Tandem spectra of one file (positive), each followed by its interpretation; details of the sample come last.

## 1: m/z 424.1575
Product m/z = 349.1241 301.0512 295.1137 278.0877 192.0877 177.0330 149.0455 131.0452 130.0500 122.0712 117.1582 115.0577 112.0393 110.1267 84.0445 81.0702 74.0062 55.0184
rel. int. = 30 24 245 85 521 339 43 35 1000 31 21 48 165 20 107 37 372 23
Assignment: Losses from the precursor: C5H7NO3 to 295.1137. Tentative formulas, best first: C16H30N3O6S2+ 0.50. Observed at 3.9 min.

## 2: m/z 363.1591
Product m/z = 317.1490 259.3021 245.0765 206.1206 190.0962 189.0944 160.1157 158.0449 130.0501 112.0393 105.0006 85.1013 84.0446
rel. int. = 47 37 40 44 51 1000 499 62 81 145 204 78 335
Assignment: Tentative formulas, best first: C15H27N2O6S+ 0.65. If right, neutral C15H26N2O6S, [M+H]+. Under C15H27N2O6S+: fragments: 245.0765 C9H13N2O6+, 206.1206 C9H20NO2S+, 189.0944 C9H17O2S+, 160.1157 C8H18NS+, 158.0449 C6H8NO4+, 130.0501 C5H8NO3+, 112.0393 C5H6NO2+, 105.0006 C3H5O2S+, 85.1013 C6H13+, 84.0446 C4H6NO+. Observed at 4.0 min.

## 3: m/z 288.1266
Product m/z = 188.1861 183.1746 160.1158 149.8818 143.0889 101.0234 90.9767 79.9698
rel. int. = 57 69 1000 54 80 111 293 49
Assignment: Tentative formulas, best first: C13H22NO4S+ 0.16. Observed at 4.1 min.

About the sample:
MS platform: Q Exactive
Method: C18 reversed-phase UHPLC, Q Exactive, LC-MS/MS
Run type: standard
Material: Sigma chemical standard mixture
Project: ONR - Primary - Standards
Tags: metabolomics, ONR, SEED, Standards
